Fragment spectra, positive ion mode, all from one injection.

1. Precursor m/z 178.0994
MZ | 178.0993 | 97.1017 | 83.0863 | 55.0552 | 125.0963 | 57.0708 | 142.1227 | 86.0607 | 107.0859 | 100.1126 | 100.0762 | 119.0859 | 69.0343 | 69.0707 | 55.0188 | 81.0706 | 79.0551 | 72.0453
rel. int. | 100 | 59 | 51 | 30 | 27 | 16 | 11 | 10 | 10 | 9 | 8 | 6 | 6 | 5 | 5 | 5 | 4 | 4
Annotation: Likely formula C8H16ClNO ([M+H]+, ion C8H17ClNO+). Estimated probability 0.89. Observed at 7.5 min.
Structure candidates for C8H16ClNO [M+H]+, most likely first: 8-chlorooctanamide, NC(=O)CCCCCCCCl 0.34; 3-chlorooctanamide, CCCCCC(Cl)CC(N)=O 0.06; other 0.60
Peak formulas, by exact mass: 178.0993 = C8H17ClNO+ (precursor); 142.1227 = C8H16NO+ (loss of HCl); 100.1126 = C6H14N+ (loss of C2H3ClO); 100.0762 = C5H10NO+ (loss of C3H7Cl); 97.1017 = C7H13+ (loss of CH4ClNO); 86.0607 = C4H8NO+ (loss of C4H9Cl); 83.0863 = C6H11+ (loss of C2H6ClNO); 81.0706 = C6H9+ (loss of C2H8ClNO); 79.0551 = C6H7+ (loss of C2H10ClNO); 72.0453 = C3H6NO+; 69.0707 = C5H9+; 69.0343 = C4H5O+; 57.0708 = C4H9+; 55.0552 = C4H7+; 55.0188 = C3H3O+

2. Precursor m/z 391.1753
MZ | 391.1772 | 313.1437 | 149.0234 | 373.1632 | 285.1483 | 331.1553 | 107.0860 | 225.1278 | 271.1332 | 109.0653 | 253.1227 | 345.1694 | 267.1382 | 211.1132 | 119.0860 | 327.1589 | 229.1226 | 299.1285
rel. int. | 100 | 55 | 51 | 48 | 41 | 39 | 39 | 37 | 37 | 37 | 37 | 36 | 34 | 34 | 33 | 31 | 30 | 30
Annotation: Likely formula C21H26O7 ([M+H]+, ion C21H27O7+). Estimated probability 0.76. Observed at 7.5 min.
Peak formulas, by exact mass: 391.1772 = C21H27O7+ (precursor); 331.1553 = C19H23O5+ (loss of C2H4O2); 313.1437 = C19H21O4+ (loss of C2H6O3); 299.1285 = C18H19O4+ (loss of C3H8O3); 271.1332 = C17H19O3+; 267.1382 = C18H19O2+; 253.1227 = C17H17O2+; 229.1226 = C15H17O2+; 225.1278 = C16H17O+; 211.1132 = C15H15O+; 149.0234 = C8H5O3+; 119.0860 = C9H11+; 109.0653 = C7H9O+; 107.0860 = C8H11+

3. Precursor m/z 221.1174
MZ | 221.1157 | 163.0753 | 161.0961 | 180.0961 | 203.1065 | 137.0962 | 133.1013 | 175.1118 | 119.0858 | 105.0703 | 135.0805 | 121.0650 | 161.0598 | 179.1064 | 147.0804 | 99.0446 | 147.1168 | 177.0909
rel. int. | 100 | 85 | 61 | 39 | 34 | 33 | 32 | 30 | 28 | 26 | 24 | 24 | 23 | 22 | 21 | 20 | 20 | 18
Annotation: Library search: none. No formula scored well. Losses from the precursor: H2O to 203.1065, C2H2O to 179.1064, CH2O2 to 175.1118, C2H4O2 to 161.0961. Low-mass fragments fit 147.1168 C11H15+, 137.0962 C9H13O+, 135.0805 C9H11O+, 121.0650 C8H9O+, 119.0858 C9H11+, 105.0703 C8H9+, 99.0446 C5H7O2+. Observed at 7.5 min.

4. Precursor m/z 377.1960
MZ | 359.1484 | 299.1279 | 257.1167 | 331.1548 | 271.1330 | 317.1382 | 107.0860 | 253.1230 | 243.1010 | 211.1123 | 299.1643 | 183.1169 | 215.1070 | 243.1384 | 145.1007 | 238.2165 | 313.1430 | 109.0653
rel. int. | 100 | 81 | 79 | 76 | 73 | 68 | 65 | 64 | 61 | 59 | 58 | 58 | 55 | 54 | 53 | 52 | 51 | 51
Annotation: Likely formula C21H28O6 ([M+H]+, ion C21H29O6+). Estimated probability 0.84. Observed at 7.6 min.
Peak formulas, by exact mass: 331.1548 = C19H23O5+ (loss of C2H6O); 317.1382 = C18H21O5+ (loss of C3H8O); 299.1643 = C19H23O3+ (loss of C2H6O3); 299.1279 = C18H19O4+ (loss of C3H10O2); 271.1330 = C17H19O3+; 243.1384 = C16H19O2+; 215.1070 = C14H15O2+; 211.1123 = C15H15O+; 183.1169 = C14H15+; 145.1007 = C11H13+; 109.0653 = C7H9O+; 107.0860 = C8H11+

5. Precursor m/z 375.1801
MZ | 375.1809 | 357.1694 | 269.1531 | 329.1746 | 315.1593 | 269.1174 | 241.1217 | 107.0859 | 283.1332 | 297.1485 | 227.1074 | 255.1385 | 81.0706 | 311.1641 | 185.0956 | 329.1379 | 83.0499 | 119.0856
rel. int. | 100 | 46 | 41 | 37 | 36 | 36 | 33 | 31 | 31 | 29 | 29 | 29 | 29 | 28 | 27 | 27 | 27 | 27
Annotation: Composition C21H27O6+; not identified further. Estimated probability 1.00. Observed at 7.6 min.
Peak formulas, by exact mass: 375.1809 = C21H27O6+ (precursor); 315.1593 = C19H23O4+ (loss of C2H4O2); 311.1641 = C20H23O3+ (loss of CH2O2 + H2O); 297.1485 = C19H21O3+ (loss of C2H6O3); 283.1332 = C18H19O3+ (loss of C3H8O3); 269.1174 = C17H17O3+; 255.1385 = C17H19O2+; 227.1074 = C15H15O2+; 119.0856 = C9H11+; 107.0859 = C8H11+; 83.0499 = C5H7O+; 81.0706 = C6H9+

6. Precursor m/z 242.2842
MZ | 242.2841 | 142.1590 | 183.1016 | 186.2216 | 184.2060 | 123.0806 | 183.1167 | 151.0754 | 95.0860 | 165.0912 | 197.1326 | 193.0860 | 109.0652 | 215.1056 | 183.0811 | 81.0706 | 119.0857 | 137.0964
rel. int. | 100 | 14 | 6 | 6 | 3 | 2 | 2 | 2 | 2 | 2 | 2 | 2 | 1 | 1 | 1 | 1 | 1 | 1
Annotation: Tentatively Tetrabutylammonium, CCCC[N+](CCCC)(CCCC)CCCC or a related isomer (C16H36N, [M]+). Estimated probability 0.65. Observed at 7.6 min.
Structure candidates for C16H36N [M]+, most likely first: Tetrabutylammonium, CCCC[N+](CCCC)(CCCC)CCCC 0.18; other 0.82
Peak formulas, by exact mass: 242.2841 = C16H36N+ (precursor); 186.2216 = C12H28N+ (loss of C4H8); 184.2060 = C12H26N+ (loss of C4H10); 142.1590 = C9H20N+

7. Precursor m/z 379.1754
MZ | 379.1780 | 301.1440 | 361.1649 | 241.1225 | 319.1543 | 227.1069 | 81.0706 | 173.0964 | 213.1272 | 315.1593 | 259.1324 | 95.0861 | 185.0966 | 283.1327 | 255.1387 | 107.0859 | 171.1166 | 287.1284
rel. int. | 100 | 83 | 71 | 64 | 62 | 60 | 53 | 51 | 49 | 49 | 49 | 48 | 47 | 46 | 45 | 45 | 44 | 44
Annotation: Likely formula C20H26O7 ([M+H]+, ion C20H27O7+). Estimated probability 0.83. Observed at 7.7 min.
Structure candidates for C20H26O7 [M+H]+, most likely first: COC(=O)CC1OC(=O)C=C2C3(C)CCCC(C)(C(C)=O)C3C(O)C3OC213 0.22; CC1COC2CC34C5CC(C(C)(C)C)C36CC(=O)OC6OC4(C(=O)O5)C12O 0.04; COC1C2OC(=O)C(C2C(C)C)C2C3OC3C3(CC(C(C)=O)C(=O)O3)C12C (in silico) 0.04; other 0.70
Peak formulas, by exact mass: 379.1780 = C20H27O7+ (precursor); 361.1649 = C20H25O6+ (loss of H2O); 319.1543 = C18H23O5+ (loss of C2H4O2); 315.1593 = C19H23O4+ (loss of CH2O2 + H2O); 301.1440 = C18H21O4+ (loss of C2H6O3); 287.1284 = C17H19O4+ (loss of C3H8O3); 255.1387 = C17H19O2+; 241.1225 = C16H17O2+; 227.1069 = C15H15O2+; 213.1272 = C15H17O+; 185.0966 = C13H13O+; 173.0964 = C12H13O+; 171.1166 = C13H15+; 107.0859 = C8H11+; 95.0861 = C7H11+; 81.0706 = C6H9+

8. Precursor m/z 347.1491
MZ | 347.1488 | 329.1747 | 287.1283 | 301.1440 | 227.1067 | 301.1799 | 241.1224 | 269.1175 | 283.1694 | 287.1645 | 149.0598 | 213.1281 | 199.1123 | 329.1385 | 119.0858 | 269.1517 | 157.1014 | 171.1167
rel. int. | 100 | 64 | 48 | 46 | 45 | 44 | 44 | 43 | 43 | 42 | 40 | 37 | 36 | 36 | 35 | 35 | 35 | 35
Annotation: Composition C19H23O6+; not identified further. Estimated probability 1.00. Observed at 7.7 min.
Peak formulas, by exact mass: 347.1488 = C19H23O6+ (precursor); 329.1385 = C19H21O5+ (loss of H2O); 301.1440 = C18H21O4+ (loss of CH2O2); 287.1283 = C17H19O4+ (loss of C2H4O2); 269.1175 = C17H17O3+ (loss of C2H6O3); 241.1224 = C16H17O2+; 227.1067 = C15H15O2+; 213.1281 = C15H17O+; 199.1123 = C14H15O+; 171.1167 = C13H15+; 157.1014 = C12H13+; 149.0598 = C9H9O2+; 119.0858 = C9H11+

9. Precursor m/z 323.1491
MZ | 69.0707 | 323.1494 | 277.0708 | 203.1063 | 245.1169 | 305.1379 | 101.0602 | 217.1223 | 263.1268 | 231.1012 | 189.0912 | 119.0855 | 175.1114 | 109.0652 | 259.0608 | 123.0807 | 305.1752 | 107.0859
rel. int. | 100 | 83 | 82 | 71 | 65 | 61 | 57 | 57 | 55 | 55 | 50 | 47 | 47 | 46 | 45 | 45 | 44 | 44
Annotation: Likely formula C17H22O6 ([M+H]+, ion C17H23O6+). Estimated probability 0.90. Observed at 7.7 min.
Peak formulas, by exact mass: 323.1494 = C17H23O6+ (precursor); 217.1223 = C14H17O2+; 189.0912 = C12H13O2+; 175.1114 = C12H15O+; 119.0855 = C9H11+; 109.0652 = C7H9O+; 107.0859 = C8H11+; 101.0602 = C5H9O2+; 69.0707 = C5H9+

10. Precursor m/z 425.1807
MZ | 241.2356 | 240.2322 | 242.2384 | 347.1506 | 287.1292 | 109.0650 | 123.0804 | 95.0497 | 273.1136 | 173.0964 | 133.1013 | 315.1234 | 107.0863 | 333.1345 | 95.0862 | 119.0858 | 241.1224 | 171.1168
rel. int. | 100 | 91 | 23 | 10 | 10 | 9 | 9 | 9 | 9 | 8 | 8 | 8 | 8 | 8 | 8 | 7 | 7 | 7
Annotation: Likely formula C21H28O9 ([M+H]+, ion C21H29O9+). Much of the strong signal is not assigned to this ion. Observed at 7.7 min.

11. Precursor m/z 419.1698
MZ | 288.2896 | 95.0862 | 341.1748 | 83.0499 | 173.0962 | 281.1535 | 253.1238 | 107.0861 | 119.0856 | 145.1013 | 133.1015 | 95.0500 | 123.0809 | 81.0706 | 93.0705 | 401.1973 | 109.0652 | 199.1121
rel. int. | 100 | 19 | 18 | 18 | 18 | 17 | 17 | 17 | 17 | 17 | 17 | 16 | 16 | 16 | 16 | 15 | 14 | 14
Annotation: Likely formula C22H26O8 ([M+H]+, ion C22H27O8+). Estimated probability 0.78. Observed at 7.7 min.
Peak formulas, by exact mass: 341.1748 = C21H25O4+ (loss of CH2O4); 281.1535 = C19H21O2+; 253.1238 = C17H17O2+; 199.1121 = C14H15O+; 173.0962 = C12H13O+; 145.1013 = C11H13+; 119.0856 = C9H11+; 109.0652 = C7H9O+; 107.0861 = C8H11+; 95.0862 = C7H11+; 95.0500 = C6H7O+; 93.0705 = C7H9+; 83.0499 = C5H7O+; 81.0706 = C6H9+

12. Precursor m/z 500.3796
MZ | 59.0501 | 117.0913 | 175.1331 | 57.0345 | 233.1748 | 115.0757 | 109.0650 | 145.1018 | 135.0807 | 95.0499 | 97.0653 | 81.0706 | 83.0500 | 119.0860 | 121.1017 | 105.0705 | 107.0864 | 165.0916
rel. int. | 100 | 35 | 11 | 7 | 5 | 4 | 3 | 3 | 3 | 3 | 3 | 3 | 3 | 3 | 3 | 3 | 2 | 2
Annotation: Tentatively PPG (8), CC(O)COC(C)COC(C)COC(C)COC(C)COC(C)COC(C)COC(C)CO (C24H50O9, [M+NH4]+). Estimated probability 0.69. Observed at 7.8 min.
Structure candidates for C24H50O9 [M+NH4]+, most likely first: PPG (8), CC(O)COC(C)COC(C)COC(C)COC(C)COC(C)COC(C)COC(C)CO 0.69; CC(O)COC(C)COC(C)COC(C)COCC(C)OCC(C)OCC(C)OCC(C)O 0.06; other 0.25
Peak formulas, by exact mass: 233.1748 = C12H25O4+; 175.1331 = C9H19O3+; 117.0913 = C6H13O2+; 59.0501 = C3H7O+; 57.0345 = C3H5O+

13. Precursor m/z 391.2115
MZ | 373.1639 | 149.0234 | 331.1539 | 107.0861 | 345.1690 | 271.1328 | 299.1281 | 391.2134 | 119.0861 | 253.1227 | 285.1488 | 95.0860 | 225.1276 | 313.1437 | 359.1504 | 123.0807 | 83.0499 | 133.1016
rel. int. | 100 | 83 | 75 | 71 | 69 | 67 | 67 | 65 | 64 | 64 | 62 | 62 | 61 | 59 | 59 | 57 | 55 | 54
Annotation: Ion formula probably C22H31O6+. Estimated probability 0.83. Observed at 7.8 min.
Peak formulas, by exact mass: 391.2134 = C22H31O6+ (precursor); 331.1539 = C19H23O5+ (loss of C3H8O); 313.1437 = C19H21O4+ (loss of C3H10O2); 285.1488 = C18H21O3+; 271.1328 = C17H19O3+; 225.1276 = C16H17O+; 149.0234 = C8H5O3+; 119.0861 = C9H11+; 107.0861 = C8H11+; 95.0860 = C7H11+; 83.0499 = C5H7O+

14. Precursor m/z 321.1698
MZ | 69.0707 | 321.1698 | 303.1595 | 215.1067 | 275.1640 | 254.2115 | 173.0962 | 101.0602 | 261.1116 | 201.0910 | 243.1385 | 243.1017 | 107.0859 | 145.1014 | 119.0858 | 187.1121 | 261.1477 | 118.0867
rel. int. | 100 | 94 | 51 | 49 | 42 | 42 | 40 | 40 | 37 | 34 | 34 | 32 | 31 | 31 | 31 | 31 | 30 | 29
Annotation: Likely formula C18H24O5 ([M+H]+, ion C18H25O5+). Estimated probability 0.84. Observed at 7.8 min.
Peak formulas, by exact mass: 321.1698 = C18H25O5+ (precursor); 303.1595 = C18H23O4+ (loss of H2O); 243.1385 = C16H19O2+ (loss of C2H6O3); 243.1017 = C15H15O3+ (loss of C3H10O2); 215.1067 = C14H15O2+; 201.0910 = C13H13O2+; 187.1121 = C13H15O+; 173.0962 = C12H13O+; 145.1014 = C11H13+; 119.0858 = C9H11+; 107.0859 = C8H11+; 101.0602 = C5H9O2+; 69.0707 = C5H9+

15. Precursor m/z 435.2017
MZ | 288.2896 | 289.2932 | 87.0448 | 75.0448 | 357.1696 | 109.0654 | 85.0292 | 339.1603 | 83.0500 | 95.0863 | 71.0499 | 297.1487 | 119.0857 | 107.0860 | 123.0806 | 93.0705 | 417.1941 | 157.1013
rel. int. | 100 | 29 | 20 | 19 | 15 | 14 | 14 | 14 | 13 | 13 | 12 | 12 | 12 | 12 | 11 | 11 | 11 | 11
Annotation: Likely formula C23H30O8 ([M+H]+, ion C23H31O8+). Estimated probability 0.76. Observed at 7.8 min.
Peak formulas, by exact mass: 357.1696 = C21H25O5+ (loss of C2H6O3); 339.1603 = C21H23O4+ (loss of C2H8O4); 297.1487 = C19H21O3+; 157.1013 = C12H13+; 119.0857 = C9H11+; 109.0654 = C7H9O+; 107.0860 = C8H11+; 95.0863 = C7H11+; 93.0705 = C7H9+; 87.0448 = C4H7O2+; 85.0292 = C4H5O2+; 83.0500 = C5H7O+; 75.0448 = C3H7O2+; 71.0499 = C4H7O+

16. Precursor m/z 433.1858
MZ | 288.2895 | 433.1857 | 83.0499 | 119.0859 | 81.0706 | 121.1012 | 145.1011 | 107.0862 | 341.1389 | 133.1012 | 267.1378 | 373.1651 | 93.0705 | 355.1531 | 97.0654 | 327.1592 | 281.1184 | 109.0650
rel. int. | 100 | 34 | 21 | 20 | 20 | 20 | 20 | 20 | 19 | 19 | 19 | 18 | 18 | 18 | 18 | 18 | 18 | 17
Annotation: Likely formula C23H28O8 ([M+H]+, ion C23H29O8+). Estimated probability 0.86. Observed at 7.8 min.
Peak formulas, by exact mass: 433.1857 = C23H29O8+ (precursor); 373.1651 = C21H25O6+ (loss of C2H4O2); 341.1389 = C20H21O5+ (loss of C3H8O3); 327.1592 = C20H23O4+; 281.1184 = C18H17O3+; 267.1378 = C18H19O2+; 145.1011 = C11H13+; 119.0859 = C9H11+; 109.0650 = C7H9O+; 107.0862 = C8H11+; 97.0654 = C6H9O+; 93.0705 = C7H9+; 83.0499 = C5H7O+; 81.0706 = C6H9+

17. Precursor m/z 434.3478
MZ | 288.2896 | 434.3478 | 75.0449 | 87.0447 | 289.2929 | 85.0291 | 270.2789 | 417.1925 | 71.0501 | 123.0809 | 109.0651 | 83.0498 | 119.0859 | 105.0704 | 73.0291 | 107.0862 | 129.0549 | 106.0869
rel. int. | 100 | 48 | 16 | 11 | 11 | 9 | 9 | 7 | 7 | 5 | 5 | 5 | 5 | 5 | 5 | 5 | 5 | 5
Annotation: Composition C23H48NO6+; not identified further. Observed at 7.8 min.

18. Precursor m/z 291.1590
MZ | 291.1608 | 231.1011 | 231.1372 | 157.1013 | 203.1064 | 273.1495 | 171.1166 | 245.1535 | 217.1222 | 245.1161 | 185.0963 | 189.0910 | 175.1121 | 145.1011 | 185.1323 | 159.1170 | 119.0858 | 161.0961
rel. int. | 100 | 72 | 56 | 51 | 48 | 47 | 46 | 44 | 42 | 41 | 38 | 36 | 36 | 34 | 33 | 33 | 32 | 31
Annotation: Composition C17H23O4+; not identified further. Estimated probability 1.00. Observed at 7.8 min.
Peak formulas, by exact mass: 291.1608 = C17H23O4+ (precursor); 273.1495 = C17H21O3+ (loss of H2O); 245.1535 = C16H21O2+ (loss of CH2O2); 217.1222 = C14H17O2+ (loss of C3H6O2); 203.1064 = C13H15O2+ (loss of C4H8O2); 189.0910 = C12H13O2+; 185.1323 = C14H17+; 185.0963 = C13H13O+; 175.1121 = C12H15O+; 171.1166 = C13H15+; 161.0961 = C11H13O+; 159.1170 = C12H15+; 157.1013 = C12H13+; 145.1011 = C11H13+; 119.0858 = C9H11+

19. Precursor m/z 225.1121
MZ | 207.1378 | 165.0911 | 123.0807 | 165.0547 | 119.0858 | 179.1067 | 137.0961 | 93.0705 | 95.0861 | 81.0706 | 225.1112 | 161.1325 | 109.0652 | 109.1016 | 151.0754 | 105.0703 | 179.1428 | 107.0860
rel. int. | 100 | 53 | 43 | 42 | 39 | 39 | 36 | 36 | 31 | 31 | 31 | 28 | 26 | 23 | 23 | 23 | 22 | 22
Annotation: Likely formula C12H16O4 ([M+H]+, ion C12H17O4+). Estimated probability 0.93. Observed at 7.8 min.
Peak formulas, by exact mass: 225.1112 = C12H17O4+ (precursor); 179.1067 = C11H15O2+ (loss of CH2O2); 165.0911 = C10H13O2+ (loss of C2H4O2); 165.0547 = C9H9O3+ (loss of C3H8O); 151.0754 = C9H11O2+ (loss of C3H6O2); 137.0961 = C9H13O+ (loss of C3H4O3); 119.0858 = C9H11+; 109.1016 = C8H13+; 109.0652 = C7H9O+; 107.0860 = C8H11+; 105.0703 = C8H9+; 95.0861 = C7H11+; 93.0705 = C7H9+; 81.0706 = C6H9+

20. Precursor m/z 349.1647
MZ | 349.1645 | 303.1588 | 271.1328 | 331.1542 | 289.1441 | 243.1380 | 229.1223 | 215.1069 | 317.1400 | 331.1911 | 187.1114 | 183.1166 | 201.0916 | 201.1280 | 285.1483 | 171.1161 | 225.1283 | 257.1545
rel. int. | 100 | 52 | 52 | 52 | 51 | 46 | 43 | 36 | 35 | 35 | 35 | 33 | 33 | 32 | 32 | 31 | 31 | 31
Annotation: Composition C19H25O6+; not identified further. Estimated probability 1.00. Observed at 7.8 min.
Peak formulas, by exact mass: 349.1645 = C19H25O6+ (precursor); 331.1542 = C19H23O5+ (loss of H2O); 317.1400 = C18H21O5+ (loss of CH4O); 289.1441 = C17H21O4+ (loss of C2H4O2); 271.1328 = C17H19O3+ (loss of C2H6O3); 257.1545 = C17H21O2+ (loss of C2H4O4); 243.1380 = C16H19O2+; 229.1223 = C15H17O2+; 225.1283 = C16H17O+; 215.1069 = C14H15O2+; 201.1280 = C14H17O+; 201.0916 = C13H13O2+; 187.1114 = C13H15O+; 183.1166 = C14H15+

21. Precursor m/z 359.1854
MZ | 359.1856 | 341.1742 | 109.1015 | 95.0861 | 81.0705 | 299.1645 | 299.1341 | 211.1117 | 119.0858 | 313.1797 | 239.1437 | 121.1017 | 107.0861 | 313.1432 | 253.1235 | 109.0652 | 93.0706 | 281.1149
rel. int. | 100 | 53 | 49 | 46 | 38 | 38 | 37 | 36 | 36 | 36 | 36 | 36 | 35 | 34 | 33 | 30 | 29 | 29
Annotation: Likely formula C21H26O5 ([M+H]+, ion C21H27O5+). Estimated probability 0.75. Observed at 7.8 min.
Structure candidates for C21H26O5 [M+H]+, most likely first: COC1C23OC2CC2C4=C(CCC2(C)C3=CC2OC21C(C)C)C(=O)OC4 0.08; CC1CC2(C)C(CC3OC34C(=O)C(C(C)C)CC3OC324)C2=C1C(=O)OC2 0.05; other 0.87
Peak formulas, by exact mass: 359.1856 = C21H27O5+ (precursor); 299.1645 = C19H23O3+ (loss of C2H4O2); 253.1235 = C17H17O2+; 239.1437 = C17H19O+; 211.1117 = C15H15O+; 119.0858 = C9H11+; 109.1015 = C8H13+; 109.0652 = C7H9O+; 107.0861 = C8H11+; 95.0861 = C7H11+; 93.0706 = C7H9+; 81.0705 = C6H9+

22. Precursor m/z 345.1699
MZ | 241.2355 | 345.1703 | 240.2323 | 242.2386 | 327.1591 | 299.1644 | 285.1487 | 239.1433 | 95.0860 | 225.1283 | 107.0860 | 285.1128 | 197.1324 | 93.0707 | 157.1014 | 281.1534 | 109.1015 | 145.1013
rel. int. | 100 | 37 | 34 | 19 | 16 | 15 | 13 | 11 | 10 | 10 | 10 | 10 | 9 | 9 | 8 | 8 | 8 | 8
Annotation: Likely formula C20H24O5 ([M+H]+, ion C20H25O5+). Observed at 7.9 min.

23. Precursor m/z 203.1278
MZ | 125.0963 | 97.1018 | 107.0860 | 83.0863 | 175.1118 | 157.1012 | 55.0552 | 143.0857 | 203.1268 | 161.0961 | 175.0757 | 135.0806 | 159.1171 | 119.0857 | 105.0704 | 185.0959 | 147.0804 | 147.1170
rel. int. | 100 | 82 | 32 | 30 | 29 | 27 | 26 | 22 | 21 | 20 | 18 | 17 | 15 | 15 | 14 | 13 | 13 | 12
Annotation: Tentatively COC(=O)CCCCCCCC(=O)O or a related isomer (C10H18O4, [M+H]+). Estimated probability 0.50. Observed at 7.9 min.
Structure candidates for C10H18O4 [M+H]+, most likely first: COC(=O)CCCCCCCC(=O)O 0.35; Sebacic acid, O=C(O)CCCCCCCCC(=O)O 0.09; other 0.56
Peak formulas, by exact mass: 203.1268 = C10H19O4+ (precursor); 135.0806 = C9H11O+ (loss of CH8O3); 125.0963 = C8H13O+ (loss of C2H6O3); 119.0857 = C9H11+ (loss of CH8O4); 107.0860 = C8H11+ (loss of C2H8O4); 105.0704 = C8H9+ (loss of C2H10O4); 97.1018 = C7H13+; 83.0863 = C6H11+; 55.0552 = C4H7+

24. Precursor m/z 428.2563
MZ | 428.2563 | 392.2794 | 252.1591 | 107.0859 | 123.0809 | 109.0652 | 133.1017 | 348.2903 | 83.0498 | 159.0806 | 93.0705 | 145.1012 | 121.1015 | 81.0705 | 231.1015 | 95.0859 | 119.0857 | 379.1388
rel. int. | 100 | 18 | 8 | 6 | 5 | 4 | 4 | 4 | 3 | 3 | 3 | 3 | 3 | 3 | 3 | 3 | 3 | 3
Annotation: Ion formula probably C23H39ClNO4+. Estimated probability 0.56. Observed at 7.9 min.
Peak formulas, by exact mass: 428.2563 = C23H39ClNO4+ (precursor); 392.2794 = C23H38NO4+ (loss of HCl); 348.2903 = C22H38NO2+ (loss of CHClO2); 231.1015 = C14H15O3+; 159.0806 = C11H11O+; 145.1012 = C11H13+; 119.0857 = C9H11+; 109.0652 = C7H9O+; 107.0859 = C8H11+; 95.0859 = C7H11+; 93.0705 = C7H9+; 83.0498 = C5H7O+; 81.0705 = C6H9+

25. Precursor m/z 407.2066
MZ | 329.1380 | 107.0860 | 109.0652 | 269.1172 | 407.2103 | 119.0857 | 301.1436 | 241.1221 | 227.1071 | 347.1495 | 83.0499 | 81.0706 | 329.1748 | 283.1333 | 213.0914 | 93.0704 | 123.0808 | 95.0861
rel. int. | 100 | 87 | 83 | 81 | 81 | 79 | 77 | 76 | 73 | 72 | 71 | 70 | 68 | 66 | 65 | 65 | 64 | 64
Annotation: Likely formula C22H30O7 ([M+H]+, ion C22H31O7+). Estimated probability 0.89. Observed at 7.9 min.
Peak formulas, by exact mass: 407.2103 = C22H31O7+ (precursor); 347.1495 = C19H23O6+ (loss of C3H8O); 329.1748 = C20H25O4+ (loss of C2H6O3); 301.1436 = C18H21O4+; 227.1071 = C15H15O2+; 213.0914 = C14H13O2+; 119.0857 = C9H11+; 109.0652 = C7H9O+; 107.0860 = C8H11+; 95.0861 = C7H11+; 93.0704 = C7H9+; 83.0499 = C5H7O+; 81.0706 = C6H9+

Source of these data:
Listed for the study as a whole: Synechococcus, environmental samples
Acquired on: Q Exactive
This injection: method: Neg mode, MS1; material: marine DOM
Title: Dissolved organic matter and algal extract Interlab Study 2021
Keywords: Marine water, Phytoplankton
Repository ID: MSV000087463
